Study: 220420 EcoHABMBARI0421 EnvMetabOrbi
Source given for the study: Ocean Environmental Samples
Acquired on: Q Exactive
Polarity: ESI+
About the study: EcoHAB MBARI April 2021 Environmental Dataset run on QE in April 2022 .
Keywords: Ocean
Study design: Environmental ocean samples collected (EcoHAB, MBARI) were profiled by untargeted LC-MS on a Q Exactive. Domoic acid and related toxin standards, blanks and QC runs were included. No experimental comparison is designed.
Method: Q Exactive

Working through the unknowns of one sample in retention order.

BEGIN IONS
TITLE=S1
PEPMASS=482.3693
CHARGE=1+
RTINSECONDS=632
89.060 12 C4H9O2+
95.086 4 C7H11+
105.070 5 C8H9+
107.086 5 C8H11+
117.091 3
121.101 4 C9H13+
133.086 12 C6H13O3+
193.911 3
227.179 7
227.201 100 C14H27O2+
237.127 4
255.137 4
283.177 4
299.829 4
314.895 8
314.926 5
343.132 10
346.766 5
END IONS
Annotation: Tentatively CCCCCCCCCCCC(=O)OCCOCCOCCOCCOCCOCCO or a related isomer (C24H48O8, [M+NH4]+).
Chance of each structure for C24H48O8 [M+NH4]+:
CCCCCCCCCCCC(=O)OCCOCCOCCOCCOCCOCCO (0.56)
none of these (0.44)

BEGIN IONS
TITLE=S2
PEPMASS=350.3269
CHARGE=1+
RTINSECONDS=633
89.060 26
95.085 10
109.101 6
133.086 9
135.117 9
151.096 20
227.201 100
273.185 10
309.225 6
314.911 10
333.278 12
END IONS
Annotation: Best ion formula, uncertain: C19H44NO4+. Much of the strong signal is not assigned to this ion.

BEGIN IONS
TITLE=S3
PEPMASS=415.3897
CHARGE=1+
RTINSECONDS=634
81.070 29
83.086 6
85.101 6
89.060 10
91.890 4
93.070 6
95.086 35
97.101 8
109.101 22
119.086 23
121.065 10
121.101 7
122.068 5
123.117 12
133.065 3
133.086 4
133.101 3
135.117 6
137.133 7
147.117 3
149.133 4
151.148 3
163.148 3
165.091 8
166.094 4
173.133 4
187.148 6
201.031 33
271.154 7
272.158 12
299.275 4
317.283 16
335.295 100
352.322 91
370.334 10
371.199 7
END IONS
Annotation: Small ions: 165.091 C10H13O2+, 137.133 C10H17+, 135.117 C10H15+, 123.117 C9H15+, 121.101 C9H13+, 121.065 C8H9O+, 119.086 C9H11+, 109.101 C8H13+, 97.101 C7H13+, 95.086 C7H11+, 93.070 C7H9+, 89.060 C4H9O2+, 85.101 C6H13+, 83.086 C6H11+, 81.070 C6H9+. Ranked ion formulas (unconfirmed): C24H51N2O3+, score 0.14. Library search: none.

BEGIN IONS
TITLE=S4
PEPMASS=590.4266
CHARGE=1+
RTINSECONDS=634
85.101 10 C6H13+
87.044 10 C4H7O2+
89.060 100
107.049 5 C7H7O+
121.065 34 C8H9O+
131.070 7 C6H11O3+
133.086 63
135.080 8 C9H11O+
147.080 16 C10H11O+
149.096 13 C10H13O+
163.112 6 C11H15O+
165.091 13 C10H13O2+
175.097 5 C8H15O4+
177.112 18
190.791 4
209.117 8 C12H17O3+
247.206 21 C17H27O+
291.233 39 C19H31O2+
306.310 5
314.845 8
314.886 10
335.258 6
337.719 5
346.050 6
350.234 5
441.788 4
447.260 6 C22H39O9+
569.333 5
573.401 19 C31H57O9+ (loss of NH3)
END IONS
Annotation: Tentatively CCCCCCCCCc1ccc(OCCOCCOCCOCCOCCOCCOCCOCCO)cc1 or a related isomer (C31H56O9, [M+NH4]+).
Chance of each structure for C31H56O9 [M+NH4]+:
CCCCCCCCCc1ccc(OCCOCCOCCOCCOCCOCCOCCOCCO)cc1 (0.30)
CCCCCCC(C)(C)c1ccc(OCCOCCOCCOCCOCCOCCOCCOCCO)cc1 (0.20)
none of these (0.50)

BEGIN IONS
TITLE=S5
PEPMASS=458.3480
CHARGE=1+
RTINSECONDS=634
85.101 24 C6H13+
87.044 5 C4H7O2+
89.060 87
91.054 3
93.070 10 C7H9+
95.049 2
119.049 2
121.065 77 C8H9O+
133.086 62
135.080 2
147.081 12 C10H11O+
149.096 3
163.112 2
165.091 50 C10H13O2+
177.113 8
209.118 21 C12H17O3+
227.128 6 C12H19O4+
247.206 21 C17H27O+
271.155 4
291.232 21
315.181 100 C16H27O6+
335.260 2
441.322 26 C25H45O6+ (loss of NH3)
END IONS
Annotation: Tentatively CCCCCCCCCc1ccc(OCCOCCOCCOCCOCCO)cc1 or a related isomer (C25H44O6, [M+NH4]+).
Chance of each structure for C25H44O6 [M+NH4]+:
CCCCCCC(C)(C)c1ccc(OCCOCCOCCOCCOCCO)cc1 (0.28)
CCCCCCCCCc1ccc(OCCOCCOCCOCCOCCO)cc1 (0.14)
none of these (0.58)

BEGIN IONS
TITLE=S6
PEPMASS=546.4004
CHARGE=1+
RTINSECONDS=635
85.101 22 C6H13+
87.044 11 C4H7O2+
89.060 100
91.054 4
93.070 3
95.086 2
107.049 2
119.050 3
119.086 3
121.065 40 C8H9O+
123.081 2
131.085 2
133.086 72
135.080 7 C9H11O+
147.080 14 C10H11O+
149.096 14 C10H13O+
163.112 8 C11H15O+
165.091 25 C10H13O2+
173.133 3
175.901 2
177.112 18
177.971 3
191.107 4 C12H15O2+
209.117 14 C12H17O3+
224.205 2
230.235 3
247.206 24 C17H27O+
268.320 3
283.175 3
291.232 34 C19H31O2+
315.182 4
335.259 9
350.893 3
403.233 18 C20H35O8+
495.264 3
529.375 20 C29H53O8+ (loss of NH3)
END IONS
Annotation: Tentatively CCCCCCCCCc1ccc(OCCOCCOCCOCCOCCOCCOCCO)cc1 or a related isomer (C29H52O8, [M+NH4]+). Likely class: Benzene and substituted derivatives.
Chance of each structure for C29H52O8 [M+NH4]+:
CCCCCCCCCc1ccc(OCCOCCOCCOCCOCCOCCOCCO)cc1 (0.22)
CCCCCCC(C)(C)c1ccc(OCCOCCOCCOCCOCCOCCOCCO)cc1 (0.18)
none of these (0.60)

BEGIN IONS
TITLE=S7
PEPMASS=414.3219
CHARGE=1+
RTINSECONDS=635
85.101 19 C6H13+
89.060 48
91.054 2
93.070 8 C7H9+
95.049 3
121.065 67 C8H9O+
133.086 24
147.081 6 C10H11O+
165.091 44 C10H13O2+
177.113 6
183.102 5 C10H15O3+
209.117 11 C12H17O3+
227.128 2
247.206 5
271.154 100 C14H23O5+
291.233 5
397.295 8 C23H41O5+ (loss of NH3)
END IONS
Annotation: Likely formula C23H40O5 ([M+NH4]+, ion C23H44NO5+).
Chance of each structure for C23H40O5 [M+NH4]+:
CCCCCCC(C)(C)c1ccc(OCCOCCOCCOCCO)cc1 (0.30)
none of these (0.70)

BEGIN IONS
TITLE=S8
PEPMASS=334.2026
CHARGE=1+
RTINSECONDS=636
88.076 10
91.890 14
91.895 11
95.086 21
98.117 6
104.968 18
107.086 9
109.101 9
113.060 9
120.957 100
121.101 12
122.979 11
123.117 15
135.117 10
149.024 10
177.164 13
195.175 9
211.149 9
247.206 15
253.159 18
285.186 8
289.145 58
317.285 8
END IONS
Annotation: Neutral losses: C2H7N to 289.145. Small ions: 135.117 C10H15+, 123.117 C9H15+, 121.101 C9H13+, 113.060 C6H9O2+, 109.101 C8H13+, 107.086 C8H11+, 95.086 C7H11+, 88.076 C4H10NO+. Formula: undetermined. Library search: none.

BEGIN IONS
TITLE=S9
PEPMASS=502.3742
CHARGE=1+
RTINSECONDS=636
85.101 20 C6H13+
87.044 6 C4H7O2+
89.060 100
91.055 5 C7H7+
91.890 3
93.070 9 C7H9+
95.049 3
105.070 3
107.086 4
109.101 6 C8H13+
119.049 4
121.065 58 C8H9O+
123.080 3
133.086 76
135.080 8 C9H11O+
147.081 15 C10H11O+
149.096 8 C10H13O+
157.102 3
161.096 5 C11H13O+
163.112 11 C11H15O+
165.091 48 C10H13O2+
177.112 20
185.154 4 C11H21O2+
209.117 14 C12H17O3+
209.135 3
219.139 3
247.206 23 C17H27O+
260.059 3
291.232 47
359.207 42 C18H31O7+
408.853 4
485.348 30 C27H49O7+ (loss of NH3)
END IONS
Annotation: Tentatively CCCCCCCCCc1ccc(OCCOCCOCCOCCOCCOCCO)cc1 or a related isomer (C27H48O7, [M+NH4]+).
Chance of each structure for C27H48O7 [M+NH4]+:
CCCCCCC(C)(C)c1ccc(OCCOCCOCCOCCOCCOCCO)cc1 (0.21)
CCCCCCCCCc1ccc(OCCOCCOCCOCCOCCOCCO)cc1 (0.14)
none of these (0.65)

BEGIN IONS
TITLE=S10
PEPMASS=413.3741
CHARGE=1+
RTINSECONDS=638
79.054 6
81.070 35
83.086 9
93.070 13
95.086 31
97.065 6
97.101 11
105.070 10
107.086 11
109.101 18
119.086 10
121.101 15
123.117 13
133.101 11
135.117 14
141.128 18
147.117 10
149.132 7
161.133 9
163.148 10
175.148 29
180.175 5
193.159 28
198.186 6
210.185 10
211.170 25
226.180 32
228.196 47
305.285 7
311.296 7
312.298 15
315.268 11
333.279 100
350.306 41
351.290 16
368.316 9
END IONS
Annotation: Small ions: 163.148 C12H19+, 161.133 C12H17+, 149.132 C11H17+, 147.117 C11H15+, 141.128 C9H17O+, 135.117 C10H15+, 133.101 C10H13+, 123.117 C9H15+, 121.101 C9H13+, 119.086 C9H11+, 109.101 C8H13+, 107.086 C8H11+, 105.070 C8H9+, 97.101 C7H13+, 97.065 C6H9O+, 95.086 C7H11+, 93.070 C7H9+, 83.086 C6H11+, 81.070 C6H9+, 79.054 C6H7+. Ranked ion formulas (unconfirmed): C24H49N2O3+, score 0.50. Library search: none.

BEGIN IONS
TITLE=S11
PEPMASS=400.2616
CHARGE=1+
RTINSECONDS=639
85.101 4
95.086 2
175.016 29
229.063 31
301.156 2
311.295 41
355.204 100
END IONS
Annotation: Neutral losses: C2H7N to 355.204. Ranked ion formulas (unconfirmed): C21H39NO4P+, score 0.80. Under C21H39NO4P+: main product ions: 355.204 C19H32O4P+, 229.063 C10H14O4P+, 175.016 C6H8O4P+, 85.101 C6H13+. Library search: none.

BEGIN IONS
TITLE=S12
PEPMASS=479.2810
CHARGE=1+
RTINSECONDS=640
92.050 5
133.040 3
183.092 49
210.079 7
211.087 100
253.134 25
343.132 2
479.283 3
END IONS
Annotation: Ranked ion formulas (unconfirmed): C31H35N4O+, score 0.43. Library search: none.

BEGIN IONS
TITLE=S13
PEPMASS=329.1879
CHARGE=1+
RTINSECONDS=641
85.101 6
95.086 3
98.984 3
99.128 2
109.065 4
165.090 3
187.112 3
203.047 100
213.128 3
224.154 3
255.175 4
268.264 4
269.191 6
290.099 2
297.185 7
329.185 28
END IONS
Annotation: Small ions: 85.101 C6H13+. Ranked ion formulas (unconfirmed): C17H30O4P+, score 0.27; C22H26NaO+, score 0.13. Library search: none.

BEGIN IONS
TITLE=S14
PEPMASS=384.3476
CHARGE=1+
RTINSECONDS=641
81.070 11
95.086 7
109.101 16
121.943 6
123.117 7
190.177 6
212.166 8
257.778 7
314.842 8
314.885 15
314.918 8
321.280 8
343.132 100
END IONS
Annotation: Best ion formula, uncertain: C23H46NO3+. This scan alone may not settle the call. Much of the strong signal is not assigned to this ion.

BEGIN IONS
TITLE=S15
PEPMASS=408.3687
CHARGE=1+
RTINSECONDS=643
81.070 6 C6H9+
85.065 6 C5H9O+
89.060 41
91.890 7
95.085 7 C7H11+
105.979 5
107.070 6 C4H11O3+
109.102 6 C8H13+
133.086 22
138.822 5
151.097 7 C6H15O4+
177.112 6
182.798 5
184.878 5
195.123 100 C8H19O5+
200.968 6
236.105 5
241.216 66
367.448 6
408.372 10 C22H50NO5+ (precursor)
END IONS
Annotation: Likely formula C22H46O5 ([M+NH4]+, ion C22H50NO5+).
Chance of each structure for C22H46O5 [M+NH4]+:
2-[2-[2-(2-tetradecoxyethoxy)ethoxy]ethoxy]ethanol, CCCCCCCCCCCCCCOCCOCCOCCOCCO (0.29)
CCCCCCCCCCCCC(C)OCCOCCOCCOCCO (in silico) (0.03)
none of these (0.68)

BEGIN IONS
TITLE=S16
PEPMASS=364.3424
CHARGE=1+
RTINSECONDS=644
89.060 68
90.063 10
133.086 21
151.097 100 C6H15O4+
195.121 11
222.137 8
241.217 33
255.278 7
282.158 10
314.798 10
314.844 20
314.877 14
319.132 9
349.058 13
END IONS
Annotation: Likely formula C20H42O4 ([M+NH4]+, ion C20H46NO4+). This scan alone may not settle the call.
Chance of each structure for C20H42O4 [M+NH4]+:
2-[2-(2-tetradecoxyethoxy)ethoxy]ethanol, CCCCCCCCCCCCCCOCCOCCOCCO (0.37)
2-[2-(2-tetradecan-2-yloxyethoxy)ethoxy]ethanol, CCCCCCCCCCCCC(C)OCCOCCOCCO (0.04)
none of these (0.59)
